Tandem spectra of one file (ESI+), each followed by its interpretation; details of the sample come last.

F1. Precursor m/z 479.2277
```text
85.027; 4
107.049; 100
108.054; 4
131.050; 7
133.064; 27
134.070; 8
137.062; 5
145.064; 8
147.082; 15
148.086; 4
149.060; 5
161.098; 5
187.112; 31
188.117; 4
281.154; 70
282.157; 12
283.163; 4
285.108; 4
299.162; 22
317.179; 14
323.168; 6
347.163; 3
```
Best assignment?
C25H35O9+; most likely C25H34O9 as [M+H]+. No structure assigned. This scan alone may not settle the call. (p = 0.76). Observed at 181 s.
Peak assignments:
  107.049 C7H7O+
  133.064 C9H9O+
  145.064 C10H9O+
  149.060 C9H9O2+
  187.112 C13H15O+
  281.154 C19H21O2+ (C6H14O7 lost)
Structure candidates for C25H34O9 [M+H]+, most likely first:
  OCC1OC(OC(CCc2ccc(O)cc2)CC(O)CCc2ccc(O)cc2)C(O)C(O)C1O: 0.31
  OCC1OC(OC(CCc2ccc(O)cc2)C(O)CCCc2ccc(O)cc2)C(O)C(O)C1O: 0.04
  OCC1OC(OC(CCCCc2ccc(O)c(O)c2)CCc2ccc(O)cc2)C(O)C(O)C1O: 0.03
  not listed: 0.62

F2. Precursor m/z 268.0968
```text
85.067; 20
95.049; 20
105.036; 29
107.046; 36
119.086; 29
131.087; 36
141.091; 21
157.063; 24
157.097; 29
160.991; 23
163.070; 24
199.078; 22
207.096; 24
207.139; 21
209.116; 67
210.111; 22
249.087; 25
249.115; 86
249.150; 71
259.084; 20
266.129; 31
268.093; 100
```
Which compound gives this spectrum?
Tentative composition C16H14NO3+. This scan alone may not settle the call. Observed at 181 s.

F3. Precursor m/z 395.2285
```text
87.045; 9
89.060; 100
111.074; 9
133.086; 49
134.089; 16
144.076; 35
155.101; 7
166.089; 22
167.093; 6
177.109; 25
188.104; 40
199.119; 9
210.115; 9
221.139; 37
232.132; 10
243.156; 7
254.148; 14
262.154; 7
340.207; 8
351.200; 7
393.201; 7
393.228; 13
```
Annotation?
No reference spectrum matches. No formula scored well. Small ions: 144.076 C5H10N3O2+, 89.060 C4H9O2+. Observed at 183 s.

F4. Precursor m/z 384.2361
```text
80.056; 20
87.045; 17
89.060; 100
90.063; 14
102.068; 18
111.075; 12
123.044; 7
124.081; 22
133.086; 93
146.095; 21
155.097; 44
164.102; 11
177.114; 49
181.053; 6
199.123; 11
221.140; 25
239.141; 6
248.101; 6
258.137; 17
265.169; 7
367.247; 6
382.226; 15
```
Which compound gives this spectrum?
Tentative composition C20H34NO6+. This scan alone may not settle the call. (p = 0.84). Observed at 184 s.
Peak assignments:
  87.045 C4H7O2+
  89.060 C4H9O2+
  123.044 C7H7O2+
  133.086 C6H13O3+
  221.140 C10H21O5+ (C10H13NO lost)

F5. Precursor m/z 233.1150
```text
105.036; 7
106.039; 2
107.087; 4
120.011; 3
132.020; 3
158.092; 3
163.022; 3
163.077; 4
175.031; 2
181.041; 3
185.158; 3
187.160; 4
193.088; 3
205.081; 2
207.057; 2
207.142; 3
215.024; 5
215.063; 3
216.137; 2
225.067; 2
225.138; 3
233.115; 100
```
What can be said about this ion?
Tentative composition C12H18NaO3+. This scan alone may not settle the call. Observed at 185 s.

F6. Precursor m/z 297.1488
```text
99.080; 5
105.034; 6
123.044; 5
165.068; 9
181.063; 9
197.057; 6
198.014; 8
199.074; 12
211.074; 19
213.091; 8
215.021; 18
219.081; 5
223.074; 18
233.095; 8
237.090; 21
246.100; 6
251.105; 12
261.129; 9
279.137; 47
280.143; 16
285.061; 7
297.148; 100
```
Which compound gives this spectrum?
Tentative composition C19H21O3+. Observed at 190 s.

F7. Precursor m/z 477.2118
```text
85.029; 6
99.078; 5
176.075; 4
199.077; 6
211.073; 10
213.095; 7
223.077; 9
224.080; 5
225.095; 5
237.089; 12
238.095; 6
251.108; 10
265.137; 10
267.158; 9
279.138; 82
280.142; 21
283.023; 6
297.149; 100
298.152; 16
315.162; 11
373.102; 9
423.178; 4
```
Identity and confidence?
C25H33O9+; most likely C25H32O9 as [M+H]+. No structure assigned. This scan alone may not settle the call. (p = 0.90). Observed at 190 s.
Peak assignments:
  85.029 C4H5O2+
  251.108 C17H15O2+
  279.138 C19H19O2+ (C6H14O7 lost)
  297.149 C19H21O3+ (C6H12O6 lost)

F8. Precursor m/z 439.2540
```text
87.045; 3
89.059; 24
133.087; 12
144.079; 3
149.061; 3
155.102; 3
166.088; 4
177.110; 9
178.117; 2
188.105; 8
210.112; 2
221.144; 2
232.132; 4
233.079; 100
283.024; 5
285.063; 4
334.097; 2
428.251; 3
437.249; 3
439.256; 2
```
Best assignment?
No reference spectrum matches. No formula scored well. Small ions: 133.087 C6H13O3+, 89.059 C4H9O2+. Observed at 190 s.

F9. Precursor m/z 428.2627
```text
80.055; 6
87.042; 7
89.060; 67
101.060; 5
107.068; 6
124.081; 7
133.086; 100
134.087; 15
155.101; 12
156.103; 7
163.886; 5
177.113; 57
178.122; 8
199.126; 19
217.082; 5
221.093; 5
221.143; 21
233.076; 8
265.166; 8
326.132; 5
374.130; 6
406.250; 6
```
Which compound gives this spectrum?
Tentative composition C22H38NO7+. This scan alone may not settle the call. (p = 0.81). Observed at 191 s.
Peak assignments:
  89.060 C4H9O2+
  101.060 C5H9O2+
  133.086 C6H13O3+
  177.113 C8H17O4+

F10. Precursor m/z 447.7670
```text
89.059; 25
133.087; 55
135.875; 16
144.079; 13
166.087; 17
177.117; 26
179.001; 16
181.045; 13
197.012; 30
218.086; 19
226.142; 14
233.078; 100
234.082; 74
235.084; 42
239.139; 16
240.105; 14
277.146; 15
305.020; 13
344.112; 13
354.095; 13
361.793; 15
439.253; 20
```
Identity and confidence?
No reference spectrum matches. No formula scored well. Small ions: 166.087 C9H12NO2+, 89.059 C4H9O2+. Observed at 191 s.

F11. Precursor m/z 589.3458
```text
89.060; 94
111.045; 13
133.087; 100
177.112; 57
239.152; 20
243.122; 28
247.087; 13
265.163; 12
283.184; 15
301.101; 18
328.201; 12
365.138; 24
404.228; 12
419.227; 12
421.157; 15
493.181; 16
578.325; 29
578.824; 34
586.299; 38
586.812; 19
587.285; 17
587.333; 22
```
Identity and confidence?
Tentative composition C26H53O14+. This scan alone may not settle the call. Observed at 191 s.

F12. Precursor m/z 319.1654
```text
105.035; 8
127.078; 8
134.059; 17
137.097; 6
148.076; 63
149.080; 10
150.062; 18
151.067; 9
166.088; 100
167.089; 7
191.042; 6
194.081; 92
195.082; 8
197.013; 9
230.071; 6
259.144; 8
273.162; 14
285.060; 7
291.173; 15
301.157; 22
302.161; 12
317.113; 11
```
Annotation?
Tentative composition C17H23N2O4+. This scan alone may not settle the call. Observed at 192 s.

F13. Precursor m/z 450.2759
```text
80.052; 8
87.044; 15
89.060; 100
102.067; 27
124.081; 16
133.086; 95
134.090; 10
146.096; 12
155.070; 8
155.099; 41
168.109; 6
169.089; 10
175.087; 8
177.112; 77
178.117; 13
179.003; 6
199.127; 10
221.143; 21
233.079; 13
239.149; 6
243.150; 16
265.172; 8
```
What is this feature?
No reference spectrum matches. No formula scored well. Small ions: 146.096 C10H12N+, 89.060 C4H9O2+, 87.044 C4H7O2+. Observed at 192 s.

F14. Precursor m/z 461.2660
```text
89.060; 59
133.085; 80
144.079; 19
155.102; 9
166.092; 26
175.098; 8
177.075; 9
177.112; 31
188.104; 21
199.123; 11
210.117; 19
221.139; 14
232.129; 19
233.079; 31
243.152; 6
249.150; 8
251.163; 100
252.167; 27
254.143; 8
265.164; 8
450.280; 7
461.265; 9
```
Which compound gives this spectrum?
Tentative composition C25H37N2O6+. This scan alone may not settle the call. Observed at 193 s.

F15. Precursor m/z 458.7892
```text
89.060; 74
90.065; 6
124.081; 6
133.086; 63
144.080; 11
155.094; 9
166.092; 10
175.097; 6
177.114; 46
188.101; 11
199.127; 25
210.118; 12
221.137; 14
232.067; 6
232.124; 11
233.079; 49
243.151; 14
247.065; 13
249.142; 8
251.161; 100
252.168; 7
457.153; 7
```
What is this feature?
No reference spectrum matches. No formula scored well. Small ions: 133.086 C6H13O3+, 89.060 C4H9O2+. Observed at 193 s.

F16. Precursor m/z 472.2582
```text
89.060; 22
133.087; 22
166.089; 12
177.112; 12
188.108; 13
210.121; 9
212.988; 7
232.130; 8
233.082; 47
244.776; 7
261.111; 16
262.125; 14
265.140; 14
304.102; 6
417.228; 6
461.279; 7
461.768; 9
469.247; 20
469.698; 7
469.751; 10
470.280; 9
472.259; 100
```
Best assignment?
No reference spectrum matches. No formula scored well. Small ions: 133.087 C6H13O3+, 89.060 C4H9O2+. Observed at 194 s.

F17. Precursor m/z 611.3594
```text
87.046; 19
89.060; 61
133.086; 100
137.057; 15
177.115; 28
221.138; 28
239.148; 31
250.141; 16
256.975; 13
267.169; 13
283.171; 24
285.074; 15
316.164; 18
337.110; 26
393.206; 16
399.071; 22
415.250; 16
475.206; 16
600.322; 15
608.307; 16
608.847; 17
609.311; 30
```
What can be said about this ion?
Tentative composition C34H52NaO8+. This scan alone may not settle the call. (p = 0.74). Observed at 194 s.
Peak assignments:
  137.057 C6H10NaO2+
  239.148 C10H23O6+
  283.171 C19H23O2+
  285.074 C14H14NaO5+
  316.164 C17H25NaO4+•
  393.206 C23H30NaO4+
  415.250 C25H35O5+ (C9H17NaO3 lost)

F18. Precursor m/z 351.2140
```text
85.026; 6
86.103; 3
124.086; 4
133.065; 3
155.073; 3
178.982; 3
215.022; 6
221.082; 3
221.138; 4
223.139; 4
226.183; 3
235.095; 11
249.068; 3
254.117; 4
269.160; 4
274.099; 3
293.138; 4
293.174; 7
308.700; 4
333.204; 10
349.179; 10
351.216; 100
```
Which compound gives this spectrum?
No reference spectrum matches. No formula scored well. Mass differences fit H2O to 333.204. Observed at 194 s.

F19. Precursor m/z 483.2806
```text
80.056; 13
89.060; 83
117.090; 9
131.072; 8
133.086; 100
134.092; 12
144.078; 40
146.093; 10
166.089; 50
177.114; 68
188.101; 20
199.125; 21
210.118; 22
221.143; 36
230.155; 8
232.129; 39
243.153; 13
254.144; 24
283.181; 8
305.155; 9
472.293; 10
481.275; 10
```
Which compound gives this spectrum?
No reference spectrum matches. No formula scored well. Small ions: 89.060 C4H9O2+. Observed at 195 s.

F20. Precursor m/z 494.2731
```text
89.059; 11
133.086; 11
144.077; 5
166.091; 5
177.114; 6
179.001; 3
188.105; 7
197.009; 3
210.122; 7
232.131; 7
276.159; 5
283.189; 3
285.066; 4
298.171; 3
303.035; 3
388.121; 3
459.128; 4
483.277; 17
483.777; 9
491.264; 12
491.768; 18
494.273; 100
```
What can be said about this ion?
Tentative composition C24H41NNaO8+. Another ion of the same compound would help confirm this. Observed at 195 s.

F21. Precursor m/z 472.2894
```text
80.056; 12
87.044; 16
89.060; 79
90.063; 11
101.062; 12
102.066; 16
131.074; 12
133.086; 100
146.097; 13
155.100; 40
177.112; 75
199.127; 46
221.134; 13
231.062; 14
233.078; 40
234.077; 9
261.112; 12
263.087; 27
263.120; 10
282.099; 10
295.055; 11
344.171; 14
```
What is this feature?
Tentative composition C24H42NO8+. (p = 0.82). Observed at 196 s.
Peak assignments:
  87.044 C4H7O2+
  89.060 C4H9O2+
  131.074 C9H9N+•
  133.086 C6H13O3+
  146.097 C10H12N+
  177.112 C8H17O4+
  234.077 C12H12NO4+
  344.171 C16H26NO7+ (C8H16O lost)

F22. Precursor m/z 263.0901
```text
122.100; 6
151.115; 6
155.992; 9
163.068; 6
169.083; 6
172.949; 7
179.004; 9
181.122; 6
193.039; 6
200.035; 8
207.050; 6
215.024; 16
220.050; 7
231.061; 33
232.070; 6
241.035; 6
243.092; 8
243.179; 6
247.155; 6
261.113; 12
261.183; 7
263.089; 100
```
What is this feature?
Tentative composition C12H16NaO5+. This scan alone may not settle the call. Observed at 196 s.

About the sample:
Species: Homo sapiens
MS platform: maXis
Material: feces
Study: Danone fermentation study
Repository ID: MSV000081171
